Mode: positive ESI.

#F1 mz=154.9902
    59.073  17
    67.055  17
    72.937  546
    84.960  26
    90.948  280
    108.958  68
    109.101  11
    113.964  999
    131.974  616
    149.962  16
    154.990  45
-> Likely inorganic or metal-containing ion. Confidence 0.80. It comes off at 5.8 min.

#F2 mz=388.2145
    69.070  38
    76.022  48 "C2H6NS+"
    84.044  64 "C4H6NO+"
    95.049  74 "C6H7O+"
    105.070  184 "C8H9+"
    118.032  81 "C4H8NOS+"
    119.049  999 "C8H7O+"
    122.027  173 "C3H8NO2S+"
    130.050  225 "C5H8NO3+"
    146.027  72 "C5H8NO2S+"
    164.038  88 "C5H10NO3S+"
    189.164  53 "C14H21+ (C5H13NO5S lost)"
    207.174  124 "C14H23O+ (C5H11NO4S lost)"
    237.112  189 "C13H17O4+ (C6H17NOS lost)"
-> C19H34NO5S+; most likely C19H33NO5S as [M+H]+. No structure assigned. Class: Carboxylic acids and derivatives. This scan alone may not settle the call. Confidence 0.82. It comes off at 5.8 min.
Ranked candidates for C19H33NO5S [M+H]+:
CCCCCCCCCC=CC(CC(=O)O)SCC(NC(C)=O)C(=O)O (in silico) (0.07)
CCCCCCCCCC1CC(SCC(NC(C)=O)C(=O)O)CC(=O)O1 (in silico) (0.03)
none of these (0.90)

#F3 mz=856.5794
    56.050  107 "C3H6N+"
    70.065  483 "C4H8N+"
    72.081  281 "C4H10N+"
    84.045  492 "C4H6NO+"
    84.081  315 "C5H10N+"
    86.096  999 "C5H12N+"
    101.071  160
    110.072  156
    120.081  109 "C8H10N+"
    129.102  229
    130.050  53 "C5H8NO3+"
    146.982  467 "C2H5NaO4P+"
    184.073  238
    673.513  168
-> C48H84NNaO8P+; most likely C48H84NO8P as [M+Na]+. No structure assigned. This scan alone may not settle the call. Confidence 0.84. It comes off at 5.8 min.

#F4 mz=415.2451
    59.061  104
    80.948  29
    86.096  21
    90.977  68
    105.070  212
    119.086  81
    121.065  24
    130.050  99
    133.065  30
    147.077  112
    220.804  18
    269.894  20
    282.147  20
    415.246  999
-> By mass alone: 147.077 C5H11N2O3+, 130.050 C5H8NO3+, 121.065 C8H9O+, 119.086 C9H11+, 105.070 C8H9+, 86.096 C5H12N+, 59.061 C2H7N2+. Ranked ion formulas (unconfirmed): C21H31N6O3+ (score 0.13, explains 76%). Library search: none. It comes off at 5.8 min.

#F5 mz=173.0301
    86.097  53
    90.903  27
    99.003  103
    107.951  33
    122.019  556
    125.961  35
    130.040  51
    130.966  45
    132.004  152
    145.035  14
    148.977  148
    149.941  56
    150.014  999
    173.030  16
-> No confident formula. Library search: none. It comes off at 5.9 min.

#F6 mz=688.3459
    67.055  243 "C5H7+"
    79.054  224 "C6H7+"
    86.060  714 "C4H8NO+"
    91.054  281 "C7H7+"
    93.070  231 "C7H9+"
    97.028  261 "C5H5O2+"
    105.070  226 "C8H9+"
    110.060  249 "C6H8NO+"
    122.060  297 "C7H8NO+"
    140.071  409 "C7H10NO2+"
    152.071  373 "C8H10NO2+"
    170.081  284 "C8H12NO3+"
    188.092  285 "C8H14NO4+"
    385.274  999 "C25H37O3+"
-> Tentatively CCC=CCC=CCC=CCC=CCC=CCC=CCCC(=O)OC(CO)COP(=O)(O)OCCNCC1(O)OCC(O)C(O)C1O or a related isomer (C33H54NO12P, [M+H]+). Confidence 0.51. It comes off at 5.9 min.
Ranked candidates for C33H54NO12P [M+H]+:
CCC=CCC=CCC=CCC=CCC=CCC=CCCC(=O)OCC(O)COP(=O)(O)OCCNCC1(O)OCC(O)C(O)C1O (0.30)
CCC=CCC=CCC=CCC=CCC=CCC=CCCC(=O)OC(CO)COP(=O)(O)OCCNCC1(O)OCC(O)C(O)C1O (0.29)
none of these (0.41)

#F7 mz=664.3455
    67.055  204 "C5H7+"
    81.070  198 "C6H9+"
    86.060  667 "C4H8NO+"
    91.054  259 "C7H7+"
    97.029  184 "C5H5O2+"
    105.070  183 "C8H9+"
    110.060  226 "C6H8NO+"
    119.086  235 "C9H11+"
    122.060  337 "C7H8NO+"
    140.071  414 "C7H10NO2+"
    152.071  398 "C8H10NO2+"
    170.081  200 "C8H12NO3+"
    188.092  315 "C8H14NO4+"
    361.274  999 "C23H37O3+"
-> C31H55NO12P+; most likely C31H54NO12P as [M+H]+. No structure assigned. Confidence 0.77. It comes off at 5.9 min.
Ranked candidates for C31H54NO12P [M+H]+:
CCCCCC=CCC=CCC=CCC=CCCCC(=O)OC(CO)COP(=O)(O)OCCNCC1(O)OCC(O)C(O)C1O (in silico) (0.08)
CCCCCC=CCC=CCC=CCC=CCCCC(=O)OCC(O)COP(=O)(O)OCCNCC1(O)OCC(O)C(O)C1O (in silico) (0.03)
none of these (0.89)

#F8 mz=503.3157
    81.070  109 "C6H9+"
    83.049  96 "C5H7O+"
    86.060  176 "C4H8NO+"
    115.087  118 "C5H11N2O+"
    149.075  124 "C5H13N2OS+"
    165.164  204 "C12H21+"
    189.164  176 "C14H21+"
    207.175  184
    278.211  278 "C17H28NO2+"
    351.040  144
    373.252  999 "C19H37N2O3S+ (C6H10O3 lost)"
    374.255  114
    407.103  383
    485.305  370 "C25H45N2O5S+ (H2O lost)"
-> Tentative composition C25H47N2O6S+. Confidence 0.69. It comes off at 5.9 min.

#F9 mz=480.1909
    57.070  92 "C4H9+"
    83.049  184 "C5H7O+"
    147.117  37
    165.031  28
    177.031  25
    239.047  25
    275.008  74 "C6H13O8P2+"
    338.276  36
    351.040  339 "C12H17O8P2+ (C8H19N lost)"
    352.043  19
    407.102  999 "C16H25O8P2+ (C4H11N lost)"
    408.106  78
    463.165  310 "C20H33O8P2+ (NH3 lost)"
    464.169  35
-> Tentative composition C20H36NO8P2+. Confidence 0.64. It comes off at 5.9 min.
Ranked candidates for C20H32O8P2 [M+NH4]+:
COP1(=O)OCC2(CO1)COP(=O)(Oc1ccc(C(C)(C)C)cc1C(C)(C)C)OC2 (in silico) (0.12)
none of these (0.88)

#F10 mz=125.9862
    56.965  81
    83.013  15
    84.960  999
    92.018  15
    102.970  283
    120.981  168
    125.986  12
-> Reads as calcium adduct ion (CaC3H4NO2+). Confidence 0.65. It comes off at 5.9 min.

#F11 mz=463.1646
    57.070  131 "C4H9+"
    83.049  403 "C5H7O+"
    141.070  30
    147.117  27
    159.081  29
    165.031  49 "C5H10O4P+"
    177.031  39
    239.047  32
    275.007  67 "C6H13O8P2+ (C14H20 lost)"
    351.040  493 "C12H17O8P2+ (C8H16 lost)"
    352.042  28
    407.102  999 "C16H25O8P2+ (C4H8 lost)"
    408.106  86
    463.165  59 "C20H33O8P2+ precursor"
-> C20H33O8P2+; most likely C20H32O8P2 as [M+H]+. No structure assigned. Confidence 0.75. It comes off at 5.9 min.
Ranked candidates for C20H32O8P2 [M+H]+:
COP1(=O)OCC2(CO1)COP(=O)(Oc1ccc(C(C)(C)C)cc1C(C)(C)C)OC2 (in silico) (0.16)
none of these (0.84)

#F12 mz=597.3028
    67.055  142 "C5H7+"
    69.070  37
    81.070  189 "C6H9+"
    83.086  66 "C6H11+"
    93.070  113 "C7H9+"
    95.086  268 "C7H11+"
    98.984  152 "H4O4P+"
    107.085  46 "C8H11+"
    109.101  129 "C8H13+"
    121.102  41 "C9H13+"
    123.117  37
    155.010  299 "C3H8O5P+"
    337.273  999 "C21H37O3+"
    338.277  51
-> Tentatively the lipid LPI 18:2 (C27H49O12P, [M+H]+). Confidence 0.64. It comes off at 5.9 min.

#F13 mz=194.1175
    58.066  158 "C3H8N+ (C8H8O2 lost)"
    89.060  16
    107.049  29 "C7H7O+ (C4H9NO lost)"
    135.044  533 "C8H7O2+ (C3H9N lost)"
    136.048  12
    194.118  999 "C11H16NO2+ precursor"
-> Tentatively (4-carboxyphenyl)methyl-trimethylazanium, C[N+](C)(C)Cc1ccc(C(=O)O)cc1 (C11H16NO2, [M]+). Confidence 0.58. It comes off at 5.9 min.
Ranked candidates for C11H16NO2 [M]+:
(4-carboxyphenyl)methyl-trimethylazanium, C[N+](C)(C)Cc1ccc(C(=O)O)cc1 (0.58)
(3-carboxyphenyl)methyl-trimethylazanium, C[N+](C)(C)Cc1cccc(C(=O)O)c1 (0.06)
none of these (0.36)

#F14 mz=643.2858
    67.055  121 "C5H7+"
    79.055  122 "C6H7+"
    81.070  124 "C6H9+"
    91.054  191 "C7H7+"
    93.070  134 "C7H9+"
    119.086  147 "C9H11+"
    176.992  292 "C3H7NaO5P+"
    203.054  192
    265.009  453 "C6H11NaO8P+"
    283.019  999 "C6H13NaO9P+"
    401.267  124
    463.223  809 "C23H37NaO6P+ (C6H12O6 lost)"
    481.232  127 "C23H39NaO7P+ (C6H10O5 lost)"
    643.285  458 "C29H49NaO12P+ precursor"
-> Tentatively the lipid LPI 20:4 (C29H49O12P, [M+Na]+). Confidence 0.50. It comes off at 5.9 min.

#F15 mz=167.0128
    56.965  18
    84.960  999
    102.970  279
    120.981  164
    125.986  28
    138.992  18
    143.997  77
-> Likely inorganic or metal-containing ion. Confidence 0.80. It comes off at 5.9 min.

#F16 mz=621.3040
    67.055  471 "C5H7+"
    79.054  324 "C6H7+"
    81.070  522 "C6H9+"
    91.054  473 "C7H7+"
    93.070  466 "C7H9+"
    95.086  436 "C7H11+"
    98.984  716 "H4O4P+"
    105.070  441 "C8H9+"
    119.086  544 "C9H11+"
    133.101  428 "C10H13+"
    155.011  765 "C3H8O5P+"
    269.226  513 "C20H29+"
    287.236  398 "C20H31O+"
    361.274  999 "C23H37O3+"
-> Tentatively the lipid LPI 20:4 (C29H49O12P, [M+H]+). Confidence 0.64. It comes off at 5.9 min.

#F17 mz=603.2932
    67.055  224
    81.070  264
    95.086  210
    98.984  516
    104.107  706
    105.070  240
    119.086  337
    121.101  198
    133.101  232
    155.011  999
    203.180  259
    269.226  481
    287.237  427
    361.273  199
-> By mass alone: 133.101 C10H13+, 121.101 C9H13+, 119.086 C9H11+, 105.070 C8H9+, 104.107 C5H14NO+, 95.086 C7H11+, 81.070 C6H9+, 67.055 C5H7+. Possible markers: 104.107 (choline). No confident formula. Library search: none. It comes off at 5.9 min.

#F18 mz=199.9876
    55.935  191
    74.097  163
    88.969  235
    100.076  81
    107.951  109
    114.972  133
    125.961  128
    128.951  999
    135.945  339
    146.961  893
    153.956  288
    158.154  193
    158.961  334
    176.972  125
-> Likely inorganic or metal-containing ion. Confidence 0.80. It comes off at 5.9 min.

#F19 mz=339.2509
    55.951  22
    67.055  45 "C5H7+"
    69.066  25
    81.070  39 "C6H9+"
    94.026  27
    95.086  121 "C7H11+"
    119.049  53
    162.118  26
    204.159  22
    236.065  23
    339.251  999 "C18H36NaO4+ precursor"
-> Tentatively 9,10-Dihydroxystearic acid, CCCCCCCCC(O)C(O)CCCCCCCC(=O)O or a related isomer (C18H36O4, [M+Na]+). Confidence 0.55. It comes off at 6.0 min.
Ranked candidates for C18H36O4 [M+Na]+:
9,10-Dihydroxystearic acid, CCCCCCCCC(O)C(O)CCCCCCCC(=O)O (0.55)
none of these (0.45)

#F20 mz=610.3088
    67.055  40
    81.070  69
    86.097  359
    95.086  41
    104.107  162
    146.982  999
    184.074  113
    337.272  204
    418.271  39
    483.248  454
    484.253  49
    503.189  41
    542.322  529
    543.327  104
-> By mass alone: 104.107 C5H14NO+, 86.097 C5H12N+, 81.070 C6H9+. Possible markers: 104.107 (choline). No confident formula. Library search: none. It comes off at 6.0 min.

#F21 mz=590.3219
    67.055  80 "C5H7+"
    79.054  81 "C6H7+"
    81.070  72 "C6H9+"
    86.097  403 "C5H12N+"
    91.054  82 "C7H7+"
    93.070  76 "C7H9+"
    105.070  50 "C8H9+"
    119.086  49 "C9H11+"
    146.982  999 "C2H5NaO4P+"
    385.274  123 "C25H37O3+"
    407.256  242
    531.248  377 "C27H41NaO7P+ (C3H9N lost)"
    532.250  53
    590.322  78 "C30H50NNaO7P+ precursor"
-> Tentatively the lipid LPC 22:6 (C30H50NO7P, [M+Na]+). Confidence 0.60. It comes off at 6.0 min.

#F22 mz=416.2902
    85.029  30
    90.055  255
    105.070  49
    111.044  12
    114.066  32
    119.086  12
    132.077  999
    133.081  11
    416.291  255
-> Ranked ion formulas (unconfirmed): C24H38N3O3+ (score 0.81, explains 96%). If right, neutral C24H37N3O3, [M+H]+. Under C24H38N3O3+: fragment formulas: 132.077 C4H10N3O2+, 105.070 C8H9+, 90.055 C3H8NO2+. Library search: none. It comes off at 6.0 min.

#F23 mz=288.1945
    57.034  114 "C3H5O+"
    62.982  73
    81.070  52 "C6H9+"
    90.977  831
    125.096  50 "C8H13O+ (C10H13NO lost)"
    167.143  999 "C11H19O+ (C7H7NO lost)"
    168.147  73
    184.073  33
    185.153  54 "C11H21O2+ (C7H5N lost)"
    214.159  72 "C15H20N+ (C3H6O2 lost)"
    220.935  215
    237.908  34
    260.201  177 "C17H26NO+ (CO lost)"
    288.196  58 "C18H26NO2+ precursor"
-> Tentative composition C18H26NO2+. Confidence 0.80. It comes off at 6.0 min.

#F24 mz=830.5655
    55.055  86 "C4H7+"
    56.050  94 "C3H6N+"
    67.055  91 "C5H7+"
    70.065  272 "C4H8N+"
    72.081  141 "C4H10N+"
    84.045  232 "C4H6NO+"
    84.081  228 "C5H10N+"
    86.096  820 "C5H12N+"
    110.071  84
    120.081  100 "C8H10N+"
    129.102  134
    146.982  999 "C2H5NaO4P+"
    184.073  159
    647.503  204
-> Tentative composition C46H82NNaO8P+. Confidence 0.75. It comes off at 6.0 min.

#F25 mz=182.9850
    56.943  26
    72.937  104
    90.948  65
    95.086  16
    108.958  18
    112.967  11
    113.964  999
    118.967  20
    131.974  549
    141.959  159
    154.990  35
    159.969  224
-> Likely inorganic or metal-containing ion. Confidence 0.80. It comes off at 6.0 min.

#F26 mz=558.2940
    60.081  15
    86.096  176 "C5H12N+"
    104.107  999 "C5H14NO+"
    105.110  27
    184.073  27
    483.249  13
    485.304  13
    499.223  129 "C23H41KO7P+ (C3H9N lost)"
    500.227  19
    558.295  46 "C26H50KNO7P+ precursor"
-> Tentatively the lipid LPC 18:2 (C26H50NO7P, [M+K]+). Confidence 0.58. It comes off at 6.0 min.

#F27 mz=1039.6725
    60.081  49 "C3H10N+"
    86.096  174 "C5H12N+"
    104.107  984 "C5H14NO+"
    105.110  15
    125.000  49 "C2H6O4P+"
    184.073  999 "C5H15NO4P+"
    185.077  14
    258.109  12
    502.329  62 "C26H49NO6P+"
    520.340  335
    521.343  26
-> Tentative composition C52H101N2O14P2+. Confidence 0.80. It comes off at 6.1 min.

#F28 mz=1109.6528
    60.081  14
    71.073  12
    86.096  154 "C5H12N+"
    104.107  999 "C5H14NO+"
    105.110  21
    146.982  119 "C2H5NaO4P+"
    337.273  12
    483.248  107
    484.254  11
    507.250  30
    531.248  81
    542.321  83
    566.321  24
    590.322  51
-> Tentative composition C56H100N2NaO14P2+. Confidence 0.64. It comes off at 6.1 min.

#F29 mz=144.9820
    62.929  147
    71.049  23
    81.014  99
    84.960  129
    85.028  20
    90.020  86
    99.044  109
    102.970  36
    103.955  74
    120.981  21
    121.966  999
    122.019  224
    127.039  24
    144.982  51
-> Likely inorganic or metal-containing ion. Confidence 0.80. It comes off at 6.1 min.
